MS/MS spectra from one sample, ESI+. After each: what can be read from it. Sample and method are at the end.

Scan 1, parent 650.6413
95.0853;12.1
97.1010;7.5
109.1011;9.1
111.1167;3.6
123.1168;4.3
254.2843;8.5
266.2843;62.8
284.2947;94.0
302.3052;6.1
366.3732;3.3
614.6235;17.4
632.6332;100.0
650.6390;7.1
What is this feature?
A weak lead: Cer 42:1;O2, C42H83NO3, [M+H]+. RT 62.2 min.
Peaks: 95.0853 C7H11+; 97.1010 C7H13+; 109.1011 C8H13+; 123.1168 C9H15+; 254.2843 C17H36N+; 266.2843 C18H36N+; 284.2947 C18H38NO+; 302.3052 C18H40NO2+; 614.6235 C42H80NO+ loss of 2 H2O; 632.6332 C42H82NO2+ loss of H2O; 650.6390 C42H84NO3+ (precursor)

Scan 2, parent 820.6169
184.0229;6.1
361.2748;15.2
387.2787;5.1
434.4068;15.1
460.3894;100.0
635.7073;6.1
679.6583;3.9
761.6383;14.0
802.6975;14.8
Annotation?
Ion formula probably C48H87NO7P+. This scan alone may not settle the call. RT 62.6 min.
Peaks: 361.2748 C23H37O3+; 460.3894 C30H52O3+•

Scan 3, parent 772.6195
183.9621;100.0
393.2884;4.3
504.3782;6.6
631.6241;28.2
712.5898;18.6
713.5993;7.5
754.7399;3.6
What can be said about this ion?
Ion formula probably C44H87NO7P+. This scan alone may not settle the call. RT 62.7 min.

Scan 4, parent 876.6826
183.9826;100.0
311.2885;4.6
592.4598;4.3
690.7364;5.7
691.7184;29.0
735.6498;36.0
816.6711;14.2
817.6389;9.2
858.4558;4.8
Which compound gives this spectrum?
Ion formula C52H95NO7P+; adduct and structure open. This scan alone may not settle the call. RT 62.9 min.

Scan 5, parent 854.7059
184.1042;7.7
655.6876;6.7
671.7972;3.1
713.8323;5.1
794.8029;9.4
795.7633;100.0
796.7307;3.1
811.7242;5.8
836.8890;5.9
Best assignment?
Ion formula probably C50H96NO9+. This ion alone may not settle the call. RT 62.8 min.

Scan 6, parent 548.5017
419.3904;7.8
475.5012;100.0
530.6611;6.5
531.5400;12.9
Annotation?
Ion formula C35H66NO3+; adduct and structure open. This scan alone may not settle the call. Much of the strong signal is not assigned to this ion. RT 62.3 min.

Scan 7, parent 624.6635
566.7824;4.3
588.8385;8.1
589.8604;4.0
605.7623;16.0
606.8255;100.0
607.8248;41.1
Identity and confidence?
Ion formula probably C41H86NO2+. This scan alone may not settle the call. RT 62.7 min.

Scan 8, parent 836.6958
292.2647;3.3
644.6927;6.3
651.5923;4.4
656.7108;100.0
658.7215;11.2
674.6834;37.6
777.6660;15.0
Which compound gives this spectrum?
Ion formula C50H94NO8+; adduct and structure open. This scan alone may not settle the call. RT 62.8 min.

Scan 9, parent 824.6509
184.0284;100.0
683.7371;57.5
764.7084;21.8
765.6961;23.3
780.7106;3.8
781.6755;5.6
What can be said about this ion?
Ion formula probably C48H91NO7P+. Much of the strong signal is not assigned to this ion. RT 62.0 min.

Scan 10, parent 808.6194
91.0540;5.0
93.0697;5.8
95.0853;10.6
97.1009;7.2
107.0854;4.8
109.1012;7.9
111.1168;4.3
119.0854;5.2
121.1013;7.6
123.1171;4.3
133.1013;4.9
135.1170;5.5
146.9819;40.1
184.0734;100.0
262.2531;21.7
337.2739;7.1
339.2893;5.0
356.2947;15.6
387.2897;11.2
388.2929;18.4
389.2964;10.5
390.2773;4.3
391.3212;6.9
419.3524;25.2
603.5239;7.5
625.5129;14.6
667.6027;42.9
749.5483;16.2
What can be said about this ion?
Ion formula probably C47H87NO7P+. Likely class: Glycerophospholipids. RT 61.9 min.
Peaks: 91.0540 C7H7+; 93.0697 C7H9+; 95.0853 C7H11+; 97.1009 C7H13+; 107.0854 C8H11+; 109.1012 C8H13+; 111.1168 C8H15+; 119.0854 C9H11+; 121.1013 C9H13+; 123.1171 C9H15+; 133.1013 C10H13+; 135.1170 C10H15+; 184.0734 C5H15NO4P+; 262.2531 C18H32N+; 337.2739 C21H37O3+; 339.2893 C21H39O3+; 356.2947 C24H38NO+; 387.2897 C25H39O3+; 390.2773 C20H41NO4P+; 391.3212 C25H43O3+; 419.3524 C27H47O3+; 667.6027 C45H79O3+ loss of C2H8NO4P; 749.5483 C44H78O7P+ loss of C3H9N

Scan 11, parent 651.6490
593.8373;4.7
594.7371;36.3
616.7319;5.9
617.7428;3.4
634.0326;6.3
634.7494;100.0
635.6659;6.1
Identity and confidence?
Reads as inorganic or metal-containing ion. RT 63.0 min.

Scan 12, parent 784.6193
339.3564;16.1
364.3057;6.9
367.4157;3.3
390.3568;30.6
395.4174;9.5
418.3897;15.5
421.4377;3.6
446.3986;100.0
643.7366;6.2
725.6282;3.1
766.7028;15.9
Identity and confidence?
Ion formula probably C45H87NO7P+. RT 63.1 min.
Peaks: 390.3568 C22H48NO4+; 418.3897 C24H52NO4+; 446.3986 C29H52NO2+

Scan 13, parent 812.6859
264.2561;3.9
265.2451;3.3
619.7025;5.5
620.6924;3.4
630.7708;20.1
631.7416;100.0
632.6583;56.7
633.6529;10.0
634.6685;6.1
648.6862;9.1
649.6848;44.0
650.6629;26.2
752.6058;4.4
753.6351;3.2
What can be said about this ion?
Ion formula probably C48H95NO6P+. This ion alone may not settle the call. RT 62.9 min.

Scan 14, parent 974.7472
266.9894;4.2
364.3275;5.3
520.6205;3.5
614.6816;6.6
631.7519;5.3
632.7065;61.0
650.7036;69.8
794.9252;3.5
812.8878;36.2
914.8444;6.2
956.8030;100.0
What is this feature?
Ion formula probably C54H104NO13+. This scan alone may not settle the call. RT 62.5 min.

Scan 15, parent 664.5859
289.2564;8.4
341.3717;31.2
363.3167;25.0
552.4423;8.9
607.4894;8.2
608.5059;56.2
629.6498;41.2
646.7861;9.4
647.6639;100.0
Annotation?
Ion formula probably C41H78NO5+. Much of the strong signal is not assigned to this ion. RT 62.8 min.

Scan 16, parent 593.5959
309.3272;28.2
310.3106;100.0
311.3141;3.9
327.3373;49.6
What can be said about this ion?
[M+H]+ of C38H76N2O2; probably CCCCCCCCCCCCCCCCCC(=O)NCCNC(=O)CCCCCCCCCCCCCCCCC or a near isomer. RT 62.8 min.
Chance of each structure for C38H76N2O2 [M+H]+: CCCCCCCCCCCCCCCCCC(=O)NCCNC(=O)CCCCCCCCCCCCCCCCC (0.75); not listed (0.25)
Peaks: 309.3272 C20H41N2+; 310.3106 C20H40NO+; 327.3373 C20H43N2O+

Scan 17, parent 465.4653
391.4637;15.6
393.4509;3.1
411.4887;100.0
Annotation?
Ion formula probably C31H61O2+. This ion alone may not settle the call. Much of the strong signal is not assigned to this ion. RT 62.8 min.

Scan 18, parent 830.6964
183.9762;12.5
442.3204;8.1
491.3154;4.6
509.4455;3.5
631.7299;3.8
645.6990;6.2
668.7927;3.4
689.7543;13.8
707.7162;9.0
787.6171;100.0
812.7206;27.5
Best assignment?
Ion formula C48H97NO7P+; adduct and structure open. This scan alone may not settle the call. Much of the strong signal is not assigned to this ion. RT 62.9 min.

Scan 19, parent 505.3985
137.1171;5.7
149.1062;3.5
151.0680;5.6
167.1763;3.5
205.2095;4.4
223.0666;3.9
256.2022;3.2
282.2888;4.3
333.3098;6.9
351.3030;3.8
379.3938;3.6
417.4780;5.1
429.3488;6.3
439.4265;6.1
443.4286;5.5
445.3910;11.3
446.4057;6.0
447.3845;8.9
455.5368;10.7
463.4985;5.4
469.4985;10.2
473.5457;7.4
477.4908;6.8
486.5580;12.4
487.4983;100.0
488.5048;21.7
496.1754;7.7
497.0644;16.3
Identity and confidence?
Ion formula probably C30H53N2O4+. This scan alone may not settle the call. RT 62.6 min.

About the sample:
Organism or sample type: Homo sapiens
Instrument: LTQ Orbitrap Velos
Method: lipidomics, positive mode
Treatment: mock infection
Material: Calu-3 2B4 cells
Time: 24 hours
Dataset: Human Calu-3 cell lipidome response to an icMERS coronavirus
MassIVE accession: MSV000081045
